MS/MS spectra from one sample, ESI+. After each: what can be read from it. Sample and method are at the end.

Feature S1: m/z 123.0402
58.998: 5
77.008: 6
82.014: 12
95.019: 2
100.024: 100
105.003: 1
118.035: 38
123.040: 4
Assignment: Likely magnesium adduct ion: MgC4H7N2O+. RT = 0.2 min

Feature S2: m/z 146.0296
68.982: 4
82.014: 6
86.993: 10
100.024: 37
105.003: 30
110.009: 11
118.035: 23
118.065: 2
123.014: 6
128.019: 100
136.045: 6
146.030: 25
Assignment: Likely magnesium adduct ion: MgC3H8NO4+. RT = 0.2 min

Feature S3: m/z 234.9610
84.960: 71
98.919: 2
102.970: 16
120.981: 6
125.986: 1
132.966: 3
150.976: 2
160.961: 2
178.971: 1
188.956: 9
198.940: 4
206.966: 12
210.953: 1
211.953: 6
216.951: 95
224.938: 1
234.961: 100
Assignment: Likely inorganic or metal-containing ion. RT = 0.2 min

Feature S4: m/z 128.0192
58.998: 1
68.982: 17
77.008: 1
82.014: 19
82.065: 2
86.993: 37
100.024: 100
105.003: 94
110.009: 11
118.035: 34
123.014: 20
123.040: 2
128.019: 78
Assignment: Likely magnesium adduct ion: MgC3H6NO3+. RT = 0.2 min

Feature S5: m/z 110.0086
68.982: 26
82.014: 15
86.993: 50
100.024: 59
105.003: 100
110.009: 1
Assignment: Likely magnesium adduct ion: MgC3H4NO2+. RT = 0.3 min

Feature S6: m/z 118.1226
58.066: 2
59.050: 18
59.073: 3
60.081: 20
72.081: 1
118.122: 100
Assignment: Tentatively 2-methylcholine, CC(O)C[N+](C)(C)C (C6H16NO, [M]+). RT = 0.3 min.
Chance of each structure for C6H16NO [M]+: 2-methylcholine, CC(O)C[N+](C)(C)C 0.66 | 3-hydroxypropyl(trimethyl)azanium, C[N+](C)(C)CCCO 0.07 | other 0.27
Peak formulas, by exact mass: 118.122 = precursor | 72.081 = C4H10N+ (loss of C2H6O) | 60.081 = C3H10N+ (loss of C3H6O) | 59.050 = C3H7O+ (loss of C3H9N) | 58.066 = C3H8N+ (loss of C3H8O)

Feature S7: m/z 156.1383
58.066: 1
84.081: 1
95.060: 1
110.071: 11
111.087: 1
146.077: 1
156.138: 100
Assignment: Ion formula C9H18NO+; adduct and structure open. This scan alone may not settle the call. RT = 0.3 min

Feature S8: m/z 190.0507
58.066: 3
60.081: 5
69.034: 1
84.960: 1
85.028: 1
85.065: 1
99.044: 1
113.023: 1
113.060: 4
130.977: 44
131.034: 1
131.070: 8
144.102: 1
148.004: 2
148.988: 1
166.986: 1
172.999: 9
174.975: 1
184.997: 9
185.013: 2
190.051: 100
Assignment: Best ion formula, uncertain: C5H13NNaO3S+. RT = 0.3 min.
Chance of each structure for C5H13NO3S [M+Na]+: trimethyl(2-sulfoethyl)azanium, C[N+](C)(C)CCS(=O)(=O)[O-] 0.25 | 2-(propylamino)ethanesulfonic acid, CCCNCCS(=O)(=O)O 0.05 | other 0.70
Peak formulas, by exact mass: 190.051 = precursor | 130.977 = C2H4NaO3S+ (loss of C3H9N) | 60.081 = C3H10N+ | 58.066 = C3H8N+

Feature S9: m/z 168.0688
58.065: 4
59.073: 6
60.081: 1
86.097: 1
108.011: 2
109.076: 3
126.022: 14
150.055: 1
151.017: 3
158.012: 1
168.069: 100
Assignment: Tentatively 2-(propylamino)ethanesulfonic acid, CCCNCCS(=O)(=O)O or a related isomer (C5H13NO3S, [M+H]+). RT = 0.3 min.
Chance of each structure for C5H13NO3S [M+H]+: 2-(propylamino)ethanesulfonic acid, CCCNCCS(=O)(=O)O 0.37 | other 0.63
Peak formulas, by exact mass: 168.069 = precursor | 126.022 = C2H8NO3S+ (loss of C3H6) | 108.011 = C2H6NO2S+ (loss of C3H8O) | 60.081 = C3H10N+ | 58.065 = C3H8N+

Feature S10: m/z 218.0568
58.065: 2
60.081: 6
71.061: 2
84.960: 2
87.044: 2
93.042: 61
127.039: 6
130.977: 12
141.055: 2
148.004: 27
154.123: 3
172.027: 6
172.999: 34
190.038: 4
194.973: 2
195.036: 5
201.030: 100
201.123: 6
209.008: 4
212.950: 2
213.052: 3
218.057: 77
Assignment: Candidate ion formulas, none certain: C5H13N3NaO3S+, score 0.51; C8H13NO4P+, score 0.27. If right, neutral C5H13N3O3S, [M+Na]+. If C5H13N3NaO3S+: fragment formulas: 201.030 C5H10N2NaO3S+, 172.999 C3H6N2NaO3S+, 148.004 C2H7NNaO3S+, 130.977 C2H4NaO3S+, 93.042 C3H6N2Na+, 60.081 C3H10N+. Losses from the precursor: NH3 to 201.030, C2H7N to 172.999. RT = 0.3 min

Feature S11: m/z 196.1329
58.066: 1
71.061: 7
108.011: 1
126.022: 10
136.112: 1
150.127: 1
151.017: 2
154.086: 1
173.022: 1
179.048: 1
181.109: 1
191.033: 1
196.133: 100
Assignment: Best ion formula, uncertain: C11H18NO2+. RT = 0.4 min

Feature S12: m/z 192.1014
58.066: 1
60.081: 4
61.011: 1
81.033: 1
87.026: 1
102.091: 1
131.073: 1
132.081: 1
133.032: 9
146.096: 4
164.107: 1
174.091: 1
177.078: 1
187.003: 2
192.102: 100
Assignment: Ion formula C11H14NO2+; adduct and structure open. RT = 0.4 min

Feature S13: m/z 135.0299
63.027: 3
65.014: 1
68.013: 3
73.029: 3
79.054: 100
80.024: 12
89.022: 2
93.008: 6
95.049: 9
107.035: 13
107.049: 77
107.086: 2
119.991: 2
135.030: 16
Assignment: Best ion formula, uncertain: C5H3N4O+. Another ion of the same compound would help confirm this. Some main peaks are unassigned, so the spectrum may be mixed. RT = 0.4 min

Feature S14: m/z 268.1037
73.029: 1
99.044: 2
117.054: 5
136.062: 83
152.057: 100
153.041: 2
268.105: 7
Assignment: [M+H]+ of C10H13N5O4; probably Adenosine, Nc1ncnc2c1ncn2C1OC(CO)C(O)C1O or a near isomer. RT = 0.4 min.
Chance of each structure for C10H13N5O4 [M+H]+: Adenosine, Nc1ncnc2c1ncn2C1OC(CO)C(O)C1O 0.41 | other 0.59
Peak formulas, by exact mass: 268.105 = precursor | 152.057 = C5H6N5O+ | 136.062 = C5H6N5+ | 117.054 = C5H9O3+

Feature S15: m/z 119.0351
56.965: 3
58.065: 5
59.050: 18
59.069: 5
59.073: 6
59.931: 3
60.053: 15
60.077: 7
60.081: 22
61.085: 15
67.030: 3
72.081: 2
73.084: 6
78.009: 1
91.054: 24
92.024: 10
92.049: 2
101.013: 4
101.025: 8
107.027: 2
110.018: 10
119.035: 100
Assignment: Best ion formula, uncertain: C5H3N4+. Another ion of the same compound would help confirm this. RT = 0.4 min

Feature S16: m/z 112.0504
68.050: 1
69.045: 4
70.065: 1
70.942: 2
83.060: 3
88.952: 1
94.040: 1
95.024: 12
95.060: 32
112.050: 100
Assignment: Ion formula C4H6N3O+; adduct and structure open. RT = 0.5 min

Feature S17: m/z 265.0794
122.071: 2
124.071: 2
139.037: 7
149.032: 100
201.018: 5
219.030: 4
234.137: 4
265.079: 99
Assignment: [M+Na]+ of C10H14N2O5, probably Thymidine, Cc1cn(C2CC(O)C(CO)O2)c(=O)[nH]c1=O. RT = 0.6 min.
Chance of each structure for C10H14N2O5 [M+Na]+: Thymidine, Cc1cn(C2CC(O)C(CO)O2)c(=O)[nH]c1=O 0.76 | other 0.24
Peak formulas, by exact mass: 265.079 = precursor | 149.032 = C5H6N2NaO2+ | 139.037 = C5H8NaO3+

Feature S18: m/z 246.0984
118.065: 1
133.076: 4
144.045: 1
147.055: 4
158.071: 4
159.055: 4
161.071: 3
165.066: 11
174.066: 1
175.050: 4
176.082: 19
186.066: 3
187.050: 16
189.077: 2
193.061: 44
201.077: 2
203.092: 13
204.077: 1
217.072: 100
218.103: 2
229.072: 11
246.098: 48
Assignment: Tentatively N=C1NC(=O)C(=C2CCNC(=O)c3[nH]ccc32)N1 (C11H11N5O2, [M+H]+). RT = 0.6 min.
Chance of each structure for C11H11N5O2 [M+H]+: N=C1NC(=O)C(=C2CCNC(=O)c3[nH]ccc32)N1 0.58 | NC1=NC(=C2CNC(=O)c3[nH]ccc3C2)C(=O)N1 0.06 | other 0.36
Peak formulas, by exact mass: 246.098 = precursor | 229.072 = C11H9N4O2+ (loss of NH3) | 217.072 = C10H9N4O2+ (loss of CH3N) | 203.092 = C10H11N4O+ (loss of HNCO) | 187.050 = C10H7N2O2+ (loss of CH5N3) | 176.082 = C9H10N3O+ (loss of C2H2N2O) | 165.066 = C8H9N2O2+ (loss of C3H3N3) | 147.055 = C8H7N2O+ (loss of C3H5N3O) | 133.076 = C8H9N2+

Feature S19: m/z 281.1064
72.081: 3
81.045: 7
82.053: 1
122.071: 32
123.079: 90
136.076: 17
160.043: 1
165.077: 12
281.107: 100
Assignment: Tentatively Cc1ncc(Cn2c(C)c(CCO)sc2=O)c(N)n1 (C12H16N4O2S, [M+H]+). RT = 0.6 min.
Chance of each structure for C12H16N4O2S [M+H]+: Cc1ncc(Cn2c(C)c(CCO)sc2=O)c(N)n1 0.65 | other 0.35
Peak formulas, by exact mass: 281.107 = precursor | 165.077 = C7H9N4O+ | 136.076 = C8H10NO+ | 123.079 = C6H9N3+• | 122.071 = C6H8N3+ | 81.045 = C4H5N2+

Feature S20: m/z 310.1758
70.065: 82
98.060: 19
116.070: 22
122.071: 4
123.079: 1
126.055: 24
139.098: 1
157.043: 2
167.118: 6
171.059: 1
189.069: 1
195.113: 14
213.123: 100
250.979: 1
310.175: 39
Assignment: [M+H]+ of C15H23N3O4; probably Pro-Pro-Pro, O=C(O)C1CCCN1C(=O)C1CCCN1C(=O)C1CCCN1 or a near isomer. Likely class: Polypeptides. RT = 0.6 min.
Chance of each structure for C15H23N3O4 [M+H]+: Pro-Pro-Pro, O=C(O)C1CCCN1C(=O)C1CCCN1C(=O)C1CCCN1 0.79 | other 0.21
Peak formulas, by exact mass: 310.175 = precursor | 213.123 = C10H17N2O3+ (loss of C5H7NO) | 195.113 = C10H15N2O2+ | 167.118 = C9H15N2O+ | 126.055 = C6H8NO2+ | 116.070 = C5H10NO2+ | 98.060 = C5H8NO+ | 70.065 = C4H8N+

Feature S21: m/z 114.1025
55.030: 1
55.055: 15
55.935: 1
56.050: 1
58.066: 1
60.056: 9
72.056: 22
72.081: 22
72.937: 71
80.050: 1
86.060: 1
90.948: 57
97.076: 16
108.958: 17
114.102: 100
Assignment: Best ion formula, uncertain: C5H12N3+. RT = 0.6 min

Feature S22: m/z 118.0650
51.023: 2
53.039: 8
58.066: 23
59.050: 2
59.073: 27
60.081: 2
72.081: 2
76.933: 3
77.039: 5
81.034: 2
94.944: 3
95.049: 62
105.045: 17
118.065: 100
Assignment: Best ion formula, uncertain: C8H8N+. RT = 0.7 min

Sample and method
Source given for the study: environmental samples
Instrument: Q Exactive
Sample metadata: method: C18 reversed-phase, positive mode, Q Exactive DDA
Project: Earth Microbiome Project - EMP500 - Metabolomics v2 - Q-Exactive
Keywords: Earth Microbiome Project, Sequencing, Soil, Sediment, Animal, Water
